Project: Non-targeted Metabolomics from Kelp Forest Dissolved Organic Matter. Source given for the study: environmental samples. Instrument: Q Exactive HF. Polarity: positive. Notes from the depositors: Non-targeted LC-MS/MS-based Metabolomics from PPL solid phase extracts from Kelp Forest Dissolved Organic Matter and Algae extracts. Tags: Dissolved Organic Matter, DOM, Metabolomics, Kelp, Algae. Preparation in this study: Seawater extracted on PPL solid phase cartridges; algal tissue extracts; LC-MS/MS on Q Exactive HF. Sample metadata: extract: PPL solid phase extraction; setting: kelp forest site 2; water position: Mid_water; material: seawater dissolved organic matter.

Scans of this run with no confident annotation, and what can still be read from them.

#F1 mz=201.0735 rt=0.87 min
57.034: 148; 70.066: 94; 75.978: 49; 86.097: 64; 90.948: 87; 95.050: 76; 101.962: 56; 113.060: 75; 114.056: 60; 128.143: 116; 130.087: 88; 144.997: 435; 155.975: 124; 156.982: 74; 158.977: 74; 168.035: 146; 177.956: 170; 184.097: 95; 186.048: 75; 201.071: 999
By mass alone: 70.066 C4H8N+. Often a marker: 70.066 (proline immonium); isomers are possible. Formula: undetermined. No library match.

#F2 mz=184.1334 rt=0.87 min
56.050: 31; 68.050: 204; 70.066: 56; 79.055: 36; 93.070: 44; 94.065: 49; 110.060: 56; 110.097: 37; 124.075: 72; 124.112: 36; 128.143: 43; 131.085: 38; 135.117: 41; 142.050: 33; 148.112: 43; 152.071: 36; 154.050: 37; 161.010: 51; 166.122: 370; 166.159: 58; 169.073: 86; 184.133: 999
Ion C10H18NO2+, likely [M+H]+ of C10H17NO2; structure open.
Peak assignments: 184.133 precursor | 166.122 C10H16NO+ loss of H2O | 148.112 C10H14N+ loss of 2 H2O | 131.085 C10H11+ loss of 2 H2O + NH3 | 128.143 C8H18N+ loss of C2O2 | 124.112 C8H14N+ loss of C2H4O2 | 124.075 C7H10NO+ loss of C3H8O | 110.097 C7H12N+ loss of C3H6O2 | 110.060 C6H8NO+ loss of C4H10O | 94.065 C6H8N+ loss of C4H10O2 | 93.070 C7H9+ loss of C3H9NO2 | 79.055 C6H7+ | 70.066 C4H8N+ | 68.050 C4H6N+ | 56.050 C3H6N+

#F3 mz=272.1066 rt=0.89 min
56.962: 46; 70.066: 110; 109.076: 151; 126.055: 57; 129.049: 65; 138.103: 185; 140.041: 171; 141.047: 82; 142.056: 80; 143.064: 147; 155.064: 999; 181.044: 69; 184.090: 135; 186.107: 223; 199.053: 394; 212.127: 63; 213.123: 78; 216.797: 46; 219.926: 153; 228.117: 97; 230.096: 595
Ion C11H18N3O3S+, likely [M+H]+ of C11H17N3O3S; structure open. Likely class: Carboxylic acids and derivatives. This scan alone may not settle the call.
Candidates for C11H17N3O3S [M+H]+, with the chance of each: CSc1c(CC(NC(C)=O)C(=O)[O-])[n+](C)cn1C (in silico): 0.11 | not listed: 0.89
Peak assignments: 230.096 C9H16N3O2S+ loss of C2H2O | 228.117 C10H18N3OS+ loss of CO2 | 213.123 C10H17N2O3+ loss of CHNS | 199.053 C8H11N2O2S+ loss of C3H7NO | 186.107 C8H16N3S+ loss of C3H2O3 | 184.090 C8H14N3S+ loss of C3H4O3 | 181.044 C8H9N2OS+ loss of C3H9NO2 | 155.064 C7H11N2S+ | 143.064 C6H11N2S+ | 140.041 C6H8N2S+• | 138.103 C7H12N3+ | 129.049 C5H9N2S+ | 126.055 C6H8NO2+ | 109.076 C6H9N2+ | 70.066 C4H8N+

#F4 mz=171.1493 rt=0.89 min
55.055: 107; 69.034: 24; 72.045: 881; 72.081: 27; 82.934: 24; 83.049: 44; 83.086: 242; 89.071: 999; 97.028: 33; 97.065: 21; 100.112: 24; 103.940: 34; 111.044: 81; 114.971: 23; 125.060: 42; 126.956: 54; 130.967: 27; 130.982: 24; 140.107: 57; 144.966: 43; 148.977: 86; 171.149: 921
Ion C9H19N2O+, likely [M+H]+ of C9H18N2O; structure open.
Candidates for C9H18N2O [M+H]+, with the chance of each: 3-Cyclohexyl-1,1-dimethylurea, CN(C)C(=O)NC1CCCCC1: 0.14 | not listed: 0.86
Peak assignments: 171.149 precursor | 140.107 C8H14NO+ loss of CH5N | 89.071 C3H9N2O+ loss of C6H10 | 83.086 C6H11+ loss of C3H8N2O | 83.049 C5H7O+ loss of C4H12N2 | 72.045 C3H6NO+ loss of C6H13N | 55.055 C4H7+

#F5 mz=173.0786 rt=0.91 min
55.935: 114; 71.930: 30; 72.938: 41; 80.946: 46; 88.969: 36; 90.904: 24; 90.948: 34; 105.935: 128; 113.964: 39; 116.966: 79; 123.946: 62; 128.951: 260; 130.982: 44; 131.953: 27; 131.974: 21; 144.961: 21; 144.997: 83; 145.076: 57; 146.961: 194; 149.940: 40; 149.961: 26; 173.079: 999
The ion is C6H14NaO4+. This ion alone may not settle the call.

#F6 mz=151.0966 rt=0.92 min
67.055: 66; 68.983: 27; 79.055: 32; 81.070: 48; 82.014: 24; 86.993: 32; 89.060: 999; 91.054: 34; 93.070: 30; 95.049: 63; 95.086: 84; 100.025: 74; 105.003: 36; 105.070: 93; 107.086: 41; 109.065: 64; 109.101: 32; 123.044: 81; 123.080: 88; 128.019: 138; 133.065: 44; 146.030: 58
[M+H]+ of C6H14O4, probably Triethylene glycol, OCCOCCOCCO. Likely class: Organooxygen compounds.
Candidates for C6H14O4 [M+H]+, with the chance of each: Triethylene glycol, OCCOCCOCCO: 0.70 | not listed: 0.30
Peak assignments: 89.060 C4H9O2+ loss of C2H6O2 | 67.055 C5H7+ loss of CH8O4

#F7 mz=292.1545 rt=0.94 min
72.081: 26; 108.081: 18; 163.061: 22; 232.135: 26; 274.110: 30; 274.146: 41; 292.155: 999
Ion C16H22NO4+, likely [M+H]+ of C16H21NO4; structure open.

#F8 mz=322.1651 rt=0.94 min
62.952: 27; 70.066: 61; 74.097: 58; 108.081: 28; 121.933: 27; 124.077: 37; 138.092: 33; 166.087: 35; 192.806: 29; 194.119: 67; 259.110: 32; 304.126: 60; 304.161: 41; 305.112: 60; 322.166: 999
Tentative composition C17H24NO5+. This scan alone may not settle the call.
Peak assignments: 322.166 precursor | 194.119 C11H16NO2+ | 166.087 C9H12NO2+ | 138.092 C8H12NO+ | 124.077 C7H10NO+ | 108.081 C7H10N+ | 74.097 C4H12N+ | 70.066 C4H8N+
